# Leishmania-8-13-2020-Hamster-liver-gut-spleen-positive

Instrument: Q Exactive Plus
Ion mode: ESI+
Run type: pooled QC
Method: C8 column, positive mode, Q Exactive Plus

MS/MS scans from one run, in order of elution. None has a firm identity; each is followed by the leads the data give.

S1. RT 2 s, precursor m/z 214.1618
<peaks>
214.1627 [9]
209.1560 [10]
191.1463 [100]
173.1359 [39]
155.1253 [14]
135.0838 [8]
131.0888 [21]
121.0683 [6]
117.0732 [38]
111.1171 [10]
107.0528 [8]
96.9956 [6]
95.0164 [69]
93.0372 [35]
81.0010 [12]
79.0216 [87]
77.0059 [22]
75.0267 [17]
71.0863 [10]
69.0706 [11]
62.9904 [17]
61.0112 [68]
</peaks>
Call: Best ion formula, uncertain: C12H24NS+. This spectrum alone may not be enough to confirm it. Some main peaks are unassigned, so the spectrum may be mixed.

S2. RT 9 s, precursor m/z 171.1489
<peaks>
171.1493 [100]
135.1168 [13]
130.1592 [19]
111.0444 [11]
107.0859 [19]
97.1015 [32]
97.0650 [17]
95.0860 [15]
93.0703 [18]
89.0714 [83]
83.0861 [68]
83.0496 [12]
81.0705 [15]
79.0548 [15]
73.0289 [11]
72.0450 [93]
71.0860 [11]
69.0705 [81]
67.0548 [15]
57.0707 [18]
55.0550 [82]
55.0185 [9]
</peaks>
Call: C9H19N2O+; most likely C9H18N2O as [M+H]+. No structure assigned. This scan alone may not settle the call. Estimated probability 0.85.
Peak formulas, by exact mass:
- m/z 171.1493 C9H19N2O+ precursor
- m/z 107.0859 C8H11+ loss of CH8N2O
- m/z 97.1015 C7H13+ loss of C2H6N2O
- m/z 97.0650 C6H9O+ loss of C3H10N2
- m/z 95.0860 C7H11+ loss of C2H8N2O
- m/z 93.0703 C7H9+ loss of C2H10N2O
- m/z 89.0714 C3H9N2O+ loss of C6H10
- m/z 83.0861 C6H11+ loss of C3H8N2O
- m/z 83.0496 C5H7O+ loss of C4H12N2
- m/z 81.0705 C6H9+ loss of C3H10N2O
- m/z 79.0548 C6H7+ loss of C3H12N2O
- m/z 72.0450 C3H6NO+ loss of C6H13N
- m/z 71.0860 C5H11+
- m/z 69.0705 C5H9+
- m/z 67.0548 C5H7+
- m/z 57.0707 C4H9+
- m/z 55.0550 C4H7+
- m/z 55.0185 C3H3O+
Possible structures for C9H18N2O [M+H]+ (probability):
- 3-Cyclohexyl-1,1-dimethylurea, CN(C)C(=O)NC1CCCCC1: 0.28
- something else: 0.72

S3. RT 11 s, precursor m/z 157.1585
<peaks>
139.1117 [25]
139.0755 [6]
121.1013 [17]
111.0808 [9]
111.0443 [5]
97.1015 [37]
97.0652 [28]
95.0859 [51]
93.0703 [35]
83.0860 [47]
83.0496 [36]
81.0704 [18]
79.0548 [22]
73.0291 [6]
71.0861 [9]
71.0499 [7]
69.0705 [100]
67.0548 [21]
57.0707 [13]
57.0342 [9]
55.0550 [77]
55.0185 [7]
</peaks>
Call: C10H21O+; most likely C10H20O as [M+H]+. No structure assigned. Estimated probability 0.98.
Peak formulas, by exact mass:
- m/z 97.1015 C7H13+ loss of C3H8O
- m/z 95.0859 C7H11+ loss of C3H10O
- m/z 83.0860 C6H11+ loss of C4H10O
- m/z 81.0704 C6H9+ loss of C4H12O
- m/z 71.0861 C5H11+ loss of C5H10O
- m/z 71.0499 C4H7O+ loss of C6H14
- m/z 69.0705 C5H9+ loss of C5H12O
- m/z 67.0548 C5H7+ loss of C5H14O
- m/z 57.0707 C4H9+
- m/z 57.0342 C3H5O+
- m/z 55.0550 C4H7+

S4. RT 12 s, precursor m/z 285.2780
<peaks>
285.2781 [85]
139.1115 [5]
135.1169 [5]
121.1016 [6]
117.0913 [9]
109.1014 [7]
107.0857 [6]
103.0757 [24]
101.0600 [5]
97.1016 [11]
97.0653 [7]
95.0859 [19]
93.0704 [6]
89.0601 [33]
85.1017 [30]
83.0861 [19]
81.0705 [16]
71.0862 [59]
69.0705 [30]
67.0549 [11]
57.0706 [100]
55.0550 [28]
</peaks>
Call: [M+H]+ of C18H36O2; a weak lead is stearic acid, CCCCCCCCCCCCCCCCCC(=O)O or something close to it. Class: Fatty Acyls. Estimated probability 0.51.
Peak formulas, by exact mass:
- m/z 285.2781 C18H37O2+ precursor
- m/z 139.1115 C9H15O+
- m/z 135.1169 C10H15+
- m/z 121.1016 C9H13+
- m/z 117.0913 C6H13O2+
- m/z 109.1014 C8H13+
- m/z 107.0857 C8H11+
- m/z 103.0757 C5H11O2+
- m/z 101.0600 C5H9O2+
- m/z 97.1016 C7H13+
- m/z 97.0653 C6H9O+
- m/z 95.0859 C7H11+
- m/z 93.0704 C7H9+
- m/z 85.1017 C6H13+
- m/z 83.0861 C6H11+
- m/z 81.0705 C6H9+
- m/z 71.0862 C5H11+
- m/z 69.0705 C5H9+
- m/z 67.0549 C5H7+
- m/z 57.0706 C4H9+
- m/z 55.0550 C4H7+
Possible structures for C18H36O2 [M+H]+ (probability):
- stearic acid, CCCCCCCCCCCCCCCCCC(=O)O: 0.51
- ethyl hexadecanoate, CCCCCCCCCCCCCCCC(=O)OCC: 0.06
- something else: 0.43

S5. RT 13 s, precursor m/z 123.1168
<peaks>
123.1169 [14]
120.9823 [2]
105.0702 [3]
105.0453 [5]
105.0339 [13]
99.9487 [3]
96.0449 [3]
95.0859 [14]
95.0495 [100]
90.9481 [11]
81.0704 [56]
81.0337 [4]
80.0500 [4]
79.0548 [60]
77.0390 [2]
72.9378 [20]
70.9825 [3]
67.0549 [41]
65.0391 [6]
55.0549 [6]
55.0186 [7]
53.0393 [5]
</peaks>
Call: Best ion formula, uncertain: C9H15+. Estimated probability 0.52.
Peak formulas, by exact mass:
- m/z 123.1169 C9H15+ precursor
- m/z 95.0859 C7H11+ loss of C2H4
- m/z 81.0704 C6H9+ loss of C3H6
- m/z 79.0548 C6H7+ loss of C3H8
- m/z 67.0549 C5H7+ loss of C4H8
- m/z 65.0391 C5H5+ loss of C4H10
- m/z 55.0549 C4H7+ loss of C5H8
- m/z 53.0393 C4H5+ loss of C5H10

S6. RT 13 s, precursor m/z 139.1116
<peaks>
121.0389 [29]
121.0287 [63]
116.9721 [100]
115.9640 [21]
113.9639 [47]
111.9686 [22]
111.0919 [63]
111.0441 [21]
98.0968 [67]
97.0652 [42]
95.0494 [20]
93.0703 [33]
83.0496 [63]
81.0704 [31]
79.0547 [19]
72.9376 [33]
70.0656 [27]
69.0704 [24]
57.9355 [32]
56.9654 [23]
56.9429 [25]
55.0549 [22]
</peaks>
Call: Neutral losses: C3H6 to 97.0652, C2H6O to 93.0703, C4H8 to 83.0496. Fragments with one fitting formula: 111.0919 C6H11N2+, 98.0968 C6H12N+, 97.0652 C6H9O+, 95.0494 C6H7O+, 93.0703 C7H9+, 83.0496 C5H7O+, 81.0704 C6H9+, 79.0547 C6H7+, 70.0656 C4H8N+, 69.0704 C5H9+, 55.0549 C4H7+. Often a marker: 70.0656 (proline immonium); isomers are possible. No formula scored well. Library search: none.

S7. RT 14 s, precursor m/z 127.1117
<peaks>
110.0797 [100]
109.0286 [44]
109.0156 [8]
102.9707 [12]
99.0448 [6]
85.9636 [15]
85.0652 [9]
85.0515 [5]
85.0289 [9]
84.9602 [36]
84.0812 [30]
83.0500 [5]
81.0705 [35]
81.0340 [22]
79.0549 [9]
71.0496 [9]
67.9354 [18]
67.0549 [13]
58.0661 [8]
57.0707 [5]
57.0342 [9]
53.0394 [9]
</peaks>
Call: Neutral losses: C2H6O to 81.0705. Fragments with one fitting formula: 85.0652 C5H9O+, 84.0812 C5H10N+, 83.0500 C5H7O+, 81.0705 C6H9+, 71.0496 C4H7O+, 67.0549 C5H7+, 58.0661 C3H8N+, 57.0707 C4H9+, 57.0342 C3H5O+, 53.0394 C4H5+. Often a marker: 84.0812 (lysine or pipecolate immonium); isomers are possible. No formula scored well. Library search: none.

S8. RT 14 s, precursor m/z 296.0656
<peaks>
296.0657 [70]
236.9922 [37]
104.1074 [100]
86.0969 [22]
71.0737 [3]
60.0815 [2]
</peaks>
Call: [M+K]+ of C8H20NO6P, probably Glycero-3-phosphocholine, C[N+](C)(C)CCOP(=O)([O-])OCC(O)CO. Class: Glycerophospholipids. Estimated probability 0.87.
Peak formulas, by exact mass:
- m/z 296.0657 C8H20KNO6P+ precursor
- m/z 236.9922 C5H11KO6P+ loss of C3H9N
- m/z 104.1074 C5H14NO+ choline
- m/z 86.0969 C5H12N+
Possible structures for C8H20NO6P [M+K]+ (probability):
- Glycero-3-phosphocholine, C[N+](C)(C)CCOP(=O)([O-])OCC(O)CO: 0.87
- something else: 0.13

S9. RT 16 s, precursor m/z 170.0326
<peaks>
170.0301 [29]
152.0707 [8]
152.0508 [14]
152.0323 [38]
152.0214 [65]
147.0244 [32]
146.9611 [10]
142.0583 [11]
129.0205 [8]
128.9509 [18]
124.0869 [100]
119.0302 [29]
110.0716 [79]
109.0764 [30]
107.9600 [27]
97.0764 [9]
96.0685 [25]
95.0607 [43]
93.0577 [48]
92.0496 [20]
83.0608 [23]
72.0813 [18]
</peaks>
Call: No formula scored well. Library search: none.

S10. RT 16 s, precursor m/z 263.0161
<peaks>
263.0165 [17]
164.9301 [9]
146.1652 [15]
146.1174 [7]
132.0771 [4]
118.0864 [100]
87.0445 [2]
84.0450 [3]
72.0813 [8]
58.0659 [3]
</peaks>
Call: Reads as inorganic or metal-containing ion. This scan alone may not settle the call. Estimated probability 0.78.

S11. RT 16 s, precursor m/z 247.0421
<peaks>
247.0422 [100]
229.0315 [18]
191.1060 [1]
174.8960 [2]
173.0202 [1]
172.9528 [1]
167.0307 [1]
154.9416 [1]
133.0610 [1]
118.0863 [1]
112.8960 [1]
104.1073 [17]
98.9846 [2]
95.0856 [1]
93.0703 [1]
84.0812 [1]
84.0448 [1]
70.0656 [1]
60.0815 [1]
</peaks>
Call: C7H12NaO8+; most likely C7H12O8 as [M+Na]+. No structure assigned. This scan alone may not settle the call. Estimated probability 0.88.
Peak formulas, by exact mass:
- m/z 247.0422 C7H12NaO8+ precursor
- m/z 229.0315 C7H10NaO7+ loss of H2O
Possible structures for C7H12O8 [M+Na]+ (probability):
- 2,3,5-trihydroxy-4-methoxyhexanedioic acid, COC(C(O)C(=O)O)C(O)C(O)C(=O)O: 0.05
- 2,3,4-trihydroxy-5-methoxyhexanedioic acid, COC(C(=O)O)C(O)C(O)C(O)C(=O)O (in silico): 0.03
- 3,4,5,6-tetrahydroxy-3-methoxyoxane-2-carboxylic acid, COC1(O)C(C(=O)O)OC(O)C(O)C1O: 0.03
- something else: 0.89

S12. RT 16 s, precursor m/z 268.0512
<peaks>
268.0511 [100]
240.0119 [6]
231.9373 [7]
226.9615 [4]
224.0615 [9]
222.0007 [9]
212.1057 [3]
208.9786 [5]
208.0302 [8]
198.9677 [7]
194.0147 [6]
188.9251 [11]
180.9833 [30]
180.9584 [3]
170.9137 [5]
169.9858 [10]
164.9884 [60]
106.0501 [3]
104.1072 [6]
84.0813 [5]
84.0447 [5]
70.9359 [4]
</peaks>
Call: [M+K]+ of C9H15N3O2S, probably Ergothioneine, C[N+](C)(C)C(Cc1cnc([S-])[nH]1)C(=O)O. Class: Carboxylic acids and derivatives. This ion alone may not settle the call. Estimated probability 0.72.
Peak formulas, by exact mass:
- m/z 268.0511 C9H15KN3O2S+ precursor
- m/z 224.0615 C8H15KN3S+ loss of CO2
- m/z 208.9786 C6H6KN2O2S+ loss of C3H9N
- m/z 208.0302 C7H11KN3S+ loss of C2H4O2
- m/z 194.0147 C6H9KN3S+ loss of C3H6O2
- m/z 180.9833 C5H6KN2OS+ loss of C4H9NO
- m/z 164.9884 C5H6KN2S+
- m/z 104.1072 C5H14NO+ choline
- m/z 84.0813 C5H10N+
- m/z 84.0447 C4H6NO+
- m/z 70.9359 KS+

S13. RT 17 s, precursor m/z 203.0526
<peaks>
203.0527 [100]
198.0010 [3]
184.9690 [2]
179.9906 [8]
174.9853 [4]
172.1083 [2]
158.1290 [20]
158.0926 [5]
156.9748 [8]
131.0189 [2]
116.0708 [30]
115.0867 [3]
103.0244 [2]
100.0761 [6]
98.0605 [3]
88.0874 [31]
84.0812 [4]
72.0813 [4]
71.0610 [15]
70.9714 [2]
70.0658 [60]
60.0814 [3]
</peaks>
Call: Fragments with one fitting formula: 98.0605 C5H8NO+, 71.0610 C3H7N2+. No formula scored well. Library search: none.

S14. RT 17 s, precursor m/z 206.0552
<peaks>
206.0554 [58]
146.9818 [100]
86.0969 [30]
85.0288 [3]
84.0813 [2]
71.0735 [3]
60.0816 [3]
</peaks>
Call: [M+Na]+ of C5H14NO4P, probably Phosphocholine, C[N+](C)(C)CCOP(=O)([O-])O. Estimated probability 0.70.
Peak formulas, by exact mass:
- m/z 206.0554 C5H14NNaO4P+ precursor
- m/z 146.9818 C2H5NaO4P+ loss of C3H9N
- m/z 86.0969 C5H12N+
Possible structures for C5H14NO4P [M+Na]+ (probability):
- Phosphocholine, C[N+](C)(C)CCOP(=O)([O-])O: 0.70
- something else: 0.30

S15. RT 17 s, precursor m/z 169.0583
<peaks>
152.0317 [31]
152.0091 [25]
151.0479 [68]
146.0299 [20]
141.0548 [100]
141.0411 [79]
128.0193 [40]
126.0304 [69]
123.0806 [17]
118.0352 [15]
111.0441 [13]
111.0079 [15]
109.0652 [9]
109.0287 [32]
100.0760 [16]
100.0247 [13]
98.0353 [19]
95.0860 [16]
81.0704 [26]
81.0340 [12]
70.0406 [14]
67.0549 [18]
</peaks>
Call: The ion is C5H10N2NaO3+.

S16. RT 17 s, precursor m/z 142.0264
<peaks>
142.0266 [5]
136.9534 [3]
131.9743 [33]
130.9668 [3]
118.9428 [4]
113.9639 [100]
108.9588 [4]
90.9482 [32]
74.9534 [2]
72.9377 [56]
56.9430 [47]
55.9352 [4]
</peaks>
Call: Reads as inorganic or metal-containing ion. Estimated probability 0.80.

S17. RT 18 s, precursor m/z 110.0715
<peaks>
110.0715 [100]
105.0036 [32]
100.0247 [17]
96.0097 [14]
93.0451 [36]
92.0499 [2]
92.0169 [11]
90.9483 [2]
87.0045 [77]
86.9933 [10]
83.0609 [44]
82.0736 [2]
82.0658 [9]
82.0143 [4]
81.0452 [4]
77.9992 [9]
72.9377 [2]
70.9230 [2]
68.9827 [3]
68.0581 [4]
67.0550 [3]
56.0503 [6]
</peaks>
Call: Best ion formula, uncertain: C5H8N3+. This scan alone may not settle the call.

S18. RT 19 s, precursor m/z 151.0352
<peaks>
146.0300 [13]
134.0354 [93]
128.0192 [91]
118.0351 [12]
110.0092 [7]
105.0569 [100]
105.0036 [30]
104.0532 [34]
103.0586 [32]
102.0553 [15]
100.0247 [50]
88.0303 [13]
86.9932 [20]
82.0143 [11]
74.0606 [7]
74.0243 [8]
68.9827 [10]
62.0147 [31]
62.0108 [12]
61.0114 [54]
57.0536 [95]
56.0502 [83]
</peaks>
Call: Likely magnesium adduct ion: MgC5H7N2O2+. This scan alone may not settle the call. Estimated probability 0.77.

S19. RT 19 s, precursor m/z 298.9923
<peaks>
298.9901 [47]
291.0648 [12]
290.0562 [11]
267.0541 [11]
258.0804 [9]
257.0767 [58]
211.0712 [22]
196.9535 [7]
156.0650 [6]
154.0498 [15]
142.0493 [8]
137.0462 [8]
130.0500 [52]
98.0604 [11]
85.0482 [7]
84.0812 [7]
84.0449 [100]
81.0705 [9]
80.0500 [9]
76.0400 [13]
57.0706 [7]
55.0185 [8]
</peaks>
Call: Best ion formula, uncertain: C6H13KO9P+. Some main peaks are unassigned, so the spectrum may be mixed.

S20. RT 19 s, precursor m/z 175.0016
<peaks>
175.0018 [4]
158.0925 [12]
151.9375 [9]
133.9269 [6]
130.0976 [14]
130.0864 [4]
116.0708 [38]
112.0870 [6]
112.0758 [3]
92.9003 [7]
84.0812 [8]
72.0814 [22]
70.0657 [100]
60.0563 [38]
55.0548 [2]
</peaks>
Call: No formula scored well. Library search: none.

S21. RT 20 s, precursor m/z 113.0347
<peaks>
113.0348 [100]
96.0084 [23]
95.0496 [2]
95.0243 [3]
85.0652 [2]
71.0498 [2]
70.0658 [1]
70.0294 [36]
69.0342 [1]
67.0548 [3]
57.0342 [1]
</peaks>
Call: [M+H]+ of C4H4N2O2, probably Uracil, O=c1cc[nH]c(=O)[nH]1. Class: Diazines. Estimated probability 0.80.
Peak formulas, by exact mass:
- m/z 113.0348 C4H5N2O2+ precursor
- m/z 96.0084 C4H2NO2+ loss of NH3
- m/z 95.0243 C4H3N2O+ loss of H2O
- m/z 70.0294 C3H4NO+ loss of HNCO
Possible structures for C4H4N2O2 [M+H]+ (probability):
- Uracil, O=c1cc[nH]c(=O)[nH]1: 0.80
- something else: 0.20

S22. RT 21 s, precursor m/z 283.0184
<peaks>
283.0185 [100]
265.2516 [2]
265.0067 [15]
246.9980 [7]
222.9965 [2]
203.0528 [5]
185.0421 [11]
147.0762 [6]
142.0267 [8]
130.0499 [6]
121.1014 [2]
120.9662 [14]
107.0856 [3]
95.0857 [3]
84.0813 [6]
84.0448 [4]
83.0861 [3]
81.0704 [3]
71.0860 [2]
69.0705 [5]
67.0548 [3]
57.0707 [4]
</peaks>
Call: Neutral losses: 2 H2O to 246.9980, HPO3 to 203.0528, H3PO4 to 185.0421, C6H10O5 to 120.9662. Fragments with one fitting formula: 81.0704 C6H9+, 71.0860 C5H11+, 69.0705 C5H9+, 67.0548 C5H7+, 57.0707 C4H9+. No formula scored well. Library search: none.
